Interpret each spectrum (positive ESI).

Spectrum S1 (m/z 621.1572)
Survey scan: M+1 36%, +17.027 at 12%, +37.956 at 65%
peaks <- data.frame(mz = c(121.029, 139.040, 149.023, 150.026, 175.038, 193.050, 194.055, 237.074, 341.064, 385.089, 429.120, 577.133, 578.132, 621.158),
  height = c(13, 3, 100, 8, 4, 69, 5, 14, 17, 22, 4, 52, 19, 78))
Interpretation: Tentatively O=C1OCCOCCOC(=O)c2ccc(cc2)C(=O)OCCOC(=O)c2ccc(cc2)C(=O)OCCOC(=O)c2ccc1cc2 (C32H28O13, [M+H]+). (p = 0.57). Retention time: 14 s. Energy setting: 15.
Assigned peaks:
- m/z 121.029 C7H5O2+
- m/z 175.038 C10H7O3+
- m/z 577.133 C30H25O12+
- m/z 621.158 precursor
Candidates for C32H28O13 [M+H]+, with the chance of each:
- O=C1OCCOCCOC(=O)c2ccc(cc2)C(=O)OCCOC(=O)c2ccc(cc2)C(=O)OCCOC(=O)c2ccc1cc2, p=57%
- not listed, p=43%

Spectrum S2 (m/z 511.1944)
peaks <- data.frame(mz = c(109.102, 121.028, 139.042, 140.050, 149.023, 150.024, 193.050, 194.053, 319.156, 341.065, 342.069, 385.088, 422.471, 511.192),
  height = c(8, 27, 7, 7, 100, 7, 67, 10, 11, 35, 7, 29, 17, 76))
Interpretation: Formula candidates: C24H30F3N4O3S+ (score 0.22, explains 78%). Low-mass fragments fit 140.050 C10H6N+, 121.028 C7H5O2+. The spectrum may be mixed. Retention time: 18 s. Energy setting: 15.

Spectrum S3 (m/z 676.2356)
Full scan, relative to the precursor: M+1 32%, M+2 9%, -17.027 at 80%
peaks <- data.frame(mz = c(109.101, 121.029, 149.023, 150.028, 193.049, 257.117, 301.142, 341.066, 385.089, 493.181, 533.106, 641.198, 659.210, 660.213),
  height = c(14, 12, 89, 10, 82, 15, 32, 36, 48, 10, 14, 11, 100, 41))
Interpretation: Low-mass fragments fit 109.101 C8H13+. Retention time: 24 s. Energy setting: 15.

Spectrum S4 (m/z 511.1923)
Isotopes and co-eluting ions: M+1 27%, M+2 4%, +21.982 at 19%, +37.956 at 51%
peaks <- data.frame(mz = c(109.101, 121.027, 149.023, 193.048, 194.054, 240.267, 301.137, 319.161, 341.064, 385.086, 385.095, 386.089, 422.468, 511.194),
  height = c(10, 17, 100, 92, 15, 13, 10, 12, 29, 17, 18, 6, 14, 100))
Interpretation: Low-mass fragments fit 109.101 C8H13+. Retention time: 60 s. Energy setting: 15.

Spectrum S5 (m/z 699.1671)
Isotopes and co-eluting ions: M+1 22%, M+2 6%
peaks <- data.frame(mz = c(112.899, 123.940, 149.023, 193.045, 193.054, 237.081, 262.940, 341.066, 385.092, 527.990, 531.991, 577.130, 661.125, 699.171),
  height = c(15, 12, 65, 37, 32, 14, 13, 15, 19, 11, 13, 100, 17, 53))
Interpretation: No annotation. Retention time: 64 s. Energy setting: 15.

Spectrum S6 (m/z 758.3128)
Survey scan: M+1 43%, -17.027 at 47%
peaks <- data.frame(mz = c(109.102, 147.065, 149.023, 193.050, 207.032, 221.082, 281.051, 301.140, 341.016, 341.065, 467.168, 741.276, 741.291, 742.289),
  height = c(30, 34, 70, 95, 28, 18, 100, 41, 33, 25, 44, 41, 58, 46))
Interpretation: Mass differences fit NH3 to 741.291. Low-mass fragments fit 147.065 C6H11O4+. Retention time: 66 s. Energy setting: 15.

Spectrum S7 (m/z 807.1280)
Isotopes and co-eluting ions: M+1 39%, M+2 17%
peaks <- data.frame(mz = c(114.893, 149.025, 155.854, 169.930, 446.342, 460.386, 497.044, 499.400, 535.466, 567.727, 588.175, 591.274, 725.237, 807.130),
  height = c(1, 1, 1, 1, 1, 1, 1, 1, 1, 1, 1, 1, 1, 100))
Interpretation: Tentative composition C40H32KO16+. This ion alone may not settle the call. Retention time: 70 s. Energy setting: 15.

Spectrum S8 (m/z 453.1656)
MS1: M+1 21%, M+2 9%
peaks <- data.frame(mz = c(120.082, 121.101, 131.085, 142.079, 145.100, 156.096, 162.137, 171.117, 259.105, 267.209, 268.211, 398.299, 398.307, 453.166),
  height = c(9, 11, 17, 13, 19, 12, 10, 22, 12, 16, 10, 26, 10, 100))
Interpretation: Low-mass fragments fit 171.117 C13H15+, 121.101 C9H13+. Retention time: 85 s. Energy setting: 15.

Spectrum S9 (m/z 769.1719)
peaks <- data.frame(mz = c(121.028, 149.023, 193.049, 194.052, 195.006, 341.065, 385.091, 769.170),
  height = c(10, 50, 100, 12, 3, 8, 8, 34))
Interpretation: Tentatively O=C1OCCOC(=O)c2ccc(cc2)C(=O)OCCOC(=O)c2ccc(cc2)C(=O)OCCOC(=O)c2ccc(cc2)C(=O)OCCOC(=O)c2ccc1cc2 (C40H32O16, [M+H]+). (p = 0.54) The spectrum may be mixed. Retention time: 98 s. Energy setting: 15.
Assigned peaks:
- m/z 121.028 C7H5O2+
- m/z 769.170 precursor
Candidates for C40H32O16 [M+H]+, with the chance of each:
- O=C1OCCOC(=O)c2ccc(cc2)C(=O)OCCOC(=O)c2ccc(cc2)C(=O)OCCOC(=O)c2ccc(cc2)C(=O)OCCOC(=O)c2ccc1cc2, p=54%
- not listed, p=46%

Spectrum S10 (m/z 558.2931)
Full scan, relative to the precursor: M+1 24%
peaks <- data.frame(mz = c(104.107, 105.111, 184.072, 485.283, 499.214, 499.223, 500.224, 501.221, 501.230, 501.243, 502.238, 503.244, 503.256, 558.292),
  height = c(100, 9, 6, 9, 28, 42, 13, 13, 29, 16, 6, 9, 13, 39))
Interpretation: Tentatively the lipid LPC 18:2 (C26H50NO7P, [M+K]+). (p = 0.62). Retention time: 118 s. Energy setting: 15.
Assigned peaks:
- m/z 104.107 C5H14NO+
- m/z 499.223 C23H41KO7P+
- m/z 503.256 C26H43KNO4P+•
- m/z 558.292 precursor

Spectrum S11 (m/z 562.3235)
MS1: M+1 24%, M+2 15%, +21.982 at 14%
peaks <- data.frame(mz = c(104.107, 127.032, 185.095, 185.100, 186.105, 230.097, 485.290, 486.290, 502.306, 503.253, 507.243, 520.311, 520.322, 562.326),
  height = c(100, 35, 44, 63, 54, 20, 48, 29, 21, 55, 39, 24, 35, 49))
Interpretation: Tentative composition C26H54KNO7P+. This ion alone may not settle the call. Retention time: 119 s. Energy setting: 15.

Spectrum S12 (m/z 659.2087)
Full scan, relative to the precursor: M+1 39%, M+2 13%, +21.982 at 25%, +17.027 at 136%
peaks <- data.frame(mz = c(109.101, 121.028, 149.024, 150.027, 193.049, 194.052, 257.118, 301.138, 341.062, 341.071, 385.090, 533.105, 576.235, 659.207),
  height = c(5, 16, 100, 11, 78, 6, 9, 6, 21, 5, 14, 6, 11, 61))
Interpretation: Low-mass fragments fit 121.028 C7H5O2+, 109.101 C8H13+. Retention time: 153 s. Energy setting: 15.

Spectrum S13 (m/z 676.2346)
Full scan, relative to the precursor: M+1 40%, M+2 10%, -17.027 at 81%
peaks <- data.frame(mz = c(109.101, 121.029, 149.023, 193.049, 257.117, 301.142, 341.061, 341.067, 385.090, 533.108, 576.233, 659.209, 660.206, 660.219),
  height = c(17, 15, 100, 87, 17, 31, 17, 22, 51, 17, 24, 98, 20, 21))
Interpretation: Low-mass fragments fit 109.101 C8H13+. Retention time: 222 s. Energy setting: 15.

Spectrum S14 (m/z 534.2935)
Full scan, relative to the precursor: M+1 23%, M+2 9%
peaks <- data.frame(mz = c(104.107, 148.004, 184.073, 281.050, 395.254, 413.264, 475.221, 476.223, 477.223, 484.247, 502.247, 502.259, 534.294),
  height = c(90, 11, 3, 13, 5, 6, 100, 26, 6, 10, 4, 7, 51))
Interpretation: Tentative composition C24H50KNO7P+. Retention time: 245 s. Energy setting: 15.

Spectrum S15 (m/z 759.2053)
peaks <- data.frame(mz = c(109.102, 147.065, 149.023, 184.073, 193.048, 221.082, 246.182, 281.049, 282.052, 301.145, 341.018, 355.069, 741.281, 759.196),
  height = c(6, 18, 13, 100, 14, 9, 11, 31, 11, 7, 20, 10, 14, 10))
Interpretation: Low-mass fragments fit 147.065 C6H11O4+, 109.102 C8H13+. The spectrum may be mixed. Retention time: 273 s. Energy setting: 15.

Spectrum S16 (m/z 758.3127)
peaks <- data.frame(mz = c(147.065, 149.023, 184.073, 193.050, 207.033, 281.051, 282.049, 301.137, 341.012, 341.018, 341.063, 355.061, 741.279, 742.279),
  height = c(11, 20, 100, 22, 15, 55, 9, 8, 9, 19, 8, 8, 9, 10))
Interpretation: Low-mass fragments fit 147.065 C6H11O4+. The spectrum may be mixed. Retention time: 297 s. Energy setting: 15.

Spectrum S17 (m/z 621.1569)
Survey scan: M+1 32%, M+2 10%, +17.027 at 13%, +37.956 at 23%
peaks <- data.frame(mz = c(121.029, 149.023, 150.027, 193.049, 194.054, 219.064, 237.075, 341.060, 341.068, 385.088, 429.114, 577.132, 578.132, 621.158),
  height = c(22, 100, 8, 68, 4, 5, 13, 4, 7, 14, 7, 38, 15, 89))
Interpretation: Tentatively O=C1OCCOCCOC(=O)c2ccc(cc2)C(=O)OCCOC(=O)c2ccc(cc2)C(=O)OCCOC(=O)c2ccc1cc2 (C32H28O13, [M+H]+). (p = 0.57). Retention time: 320 s. Energy setting: 15.
Assigned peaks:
- m/z 121.029 C7H5O2+
- m/z 429.114 C29H17O4+
- m/z 621.158 precursor
Candidates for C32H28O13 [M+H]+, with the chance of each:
- O=C1OCCOCCOC(=O)c2ccc(cc2)C(=O)OCCOC(=O)c2ccc(cc2)C(=O)OCCOC(=O)c2ccc1cc2, p=57%
- not listed, p=43%

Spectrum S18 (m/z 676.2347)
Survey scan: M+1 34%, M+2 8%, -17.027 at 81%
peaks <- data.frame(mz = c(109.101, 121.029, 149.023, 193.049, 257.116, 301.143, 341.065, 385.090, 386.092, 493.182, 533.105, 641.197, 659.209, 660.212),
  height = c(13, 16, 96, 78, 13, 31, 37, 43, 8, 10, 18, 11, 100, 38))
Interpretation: Low-mass fragments fit 109.101 C8H13+. Retention time: 330 s. Energy setting: 15.

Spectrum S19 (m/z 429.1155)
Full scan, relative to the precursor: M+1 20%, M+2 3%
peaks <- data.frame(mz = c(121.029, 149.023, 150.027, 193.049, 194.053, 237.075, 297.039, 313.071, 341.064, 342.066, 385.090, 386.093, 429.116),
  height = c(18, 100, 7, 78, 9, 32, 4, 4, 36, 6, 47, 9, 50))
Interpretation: Unassigned. Retention time: 331 s. Energy setting: 15.

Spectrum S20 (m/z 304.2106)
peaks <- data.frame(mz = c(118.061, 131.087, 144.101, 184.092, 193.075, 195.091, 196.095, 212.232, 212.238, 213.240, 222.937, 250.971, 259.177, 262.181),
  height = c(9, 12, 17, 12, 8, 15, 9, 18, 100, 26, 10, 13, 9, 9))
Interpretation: Unknown. The spectrum may be mixed. Retention time: 370 s. Energy setting: 15.

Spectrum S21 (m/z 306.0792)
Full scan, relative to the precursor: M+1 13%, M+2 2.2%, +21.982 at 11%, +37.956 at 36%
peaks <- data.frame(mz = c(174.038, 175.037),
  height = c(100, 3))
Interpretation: Tentatively Guanosine, Nc1nc2c(ncn2C2OC(CO)C(O)C2O)c(=O)[nH]1 or a related isomer (C10H13N5O5, [M+Na]+). (p = 0.55). Retention time: 449 s. Energy setting: 15.
Candidates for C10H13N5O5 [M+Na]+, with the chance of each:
- Guanosine, Nc1nc2c(ncn2C2OC(CO)C(O)C2O)c(=O)[nH]1, p=33%
- 7-beta-Ribofuranosylguanine, Nc1nc2ncn(C3OC(CO)C(O)C3O)c2c(=O)[nH]1, p=5%
- not listed, p=62%

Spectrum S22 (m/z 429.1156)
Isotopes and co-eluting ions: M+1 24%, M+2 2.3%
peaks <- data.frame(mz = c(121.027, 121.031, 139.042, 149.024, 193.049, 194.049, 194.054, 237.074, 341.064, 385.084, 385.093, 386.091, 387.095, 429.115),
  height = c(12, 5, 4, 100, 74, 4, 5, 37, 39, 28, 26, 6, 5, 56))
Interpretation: Formula candidates: C21H19F2N4O2S+ (score 0.28, explains 83%). Retention time: 459 s. Energy setting: 15.

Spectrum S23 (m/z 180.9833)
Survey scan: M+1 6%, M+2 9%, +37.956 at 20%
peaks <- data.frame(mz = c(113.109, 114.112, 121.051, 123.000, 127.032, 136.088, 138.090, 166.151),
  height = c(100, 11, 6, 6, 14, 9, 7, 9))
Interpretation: No annotation. Retention time: 549 s. Energy setting: 15.

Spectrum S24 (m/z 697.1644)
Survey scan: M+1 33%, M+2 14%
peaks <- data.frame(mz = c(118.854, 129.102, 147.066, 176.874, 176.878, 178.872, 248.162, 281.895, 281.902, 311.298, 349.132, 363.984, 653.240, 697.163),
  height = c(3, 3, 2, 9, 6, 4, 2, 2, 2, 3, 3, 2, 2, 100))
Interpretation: Low-mass fragments fit 147.066 C6H11O4+, 129.102 C6H13N2O+. Retention time: 585 s. Energy setting: 15.

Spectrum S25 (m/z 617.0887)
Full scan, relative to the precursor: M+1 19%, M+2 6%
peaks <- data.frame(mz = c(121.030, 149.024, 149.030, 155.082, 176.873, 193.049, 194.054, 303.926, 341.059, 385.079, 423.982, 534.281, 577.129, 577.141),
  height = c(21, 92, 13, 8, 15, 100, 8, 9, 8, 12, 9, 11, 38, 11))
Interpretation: Low-mass fragments fit 155.082 C7H11N2O2+. Retention time: 607 s. Energy setting: 15.

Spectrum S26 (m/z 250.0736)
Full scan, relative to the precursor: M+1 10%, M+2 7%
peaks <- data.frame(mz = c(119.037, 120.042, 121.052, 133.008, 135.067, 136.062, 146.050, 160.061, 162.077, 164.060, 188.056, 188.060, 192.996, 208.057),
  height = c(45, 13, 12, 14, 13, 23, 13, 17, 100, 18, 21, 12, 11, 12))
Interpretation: Low-mass fragments fit 162.077 C7H8N5+, 160.061 C6H10NO4+. Retention time: 633 s. Energy setting: 15.

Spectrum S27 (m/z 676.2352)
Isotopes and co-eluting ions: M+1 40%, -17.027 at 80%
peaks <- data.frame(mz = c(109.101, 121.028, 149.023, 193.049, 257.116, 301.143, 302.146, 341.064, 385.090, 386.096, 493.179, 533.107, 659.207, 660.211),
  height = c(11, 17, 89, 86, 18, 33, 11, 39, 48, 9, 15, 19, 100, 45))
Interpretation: Low-mass fragments fit 121.028 C7H5O2+, 109.101 C8H13+. Retention time: 649 s. Energy setting: 15.

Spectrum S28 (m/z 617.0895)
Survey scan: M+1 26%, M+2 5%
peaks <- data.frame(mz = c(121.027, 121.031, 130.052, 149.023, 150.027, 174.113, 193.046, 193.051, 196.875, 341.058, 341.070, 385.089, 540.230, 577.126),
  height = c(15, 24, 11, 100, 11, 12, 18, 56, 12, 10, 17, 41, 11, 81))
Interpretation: Low-mass fragments fit 174.113 C8H16NO3+. Retention time: 650 s. Energy setting: 15.

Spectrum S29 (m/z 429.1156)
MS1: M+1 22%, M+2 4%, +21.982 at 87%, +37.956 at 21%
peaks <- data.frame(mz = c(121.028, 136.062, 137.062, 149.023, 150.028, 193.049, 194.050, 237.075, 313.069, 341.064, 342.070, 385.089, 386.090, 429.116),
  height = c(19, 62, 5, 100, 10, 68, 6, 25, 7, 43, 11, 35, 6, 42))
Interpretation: Low-mass fragments fit 136.062 C5H6N5+, 121.028 C7H5O2+. Often a marker: 136.062 (protonated adenine); isomers are possible. Retention time: 709 s. Energy setting: 15.

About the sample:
Instrument: Waters SYNAPT G2-S
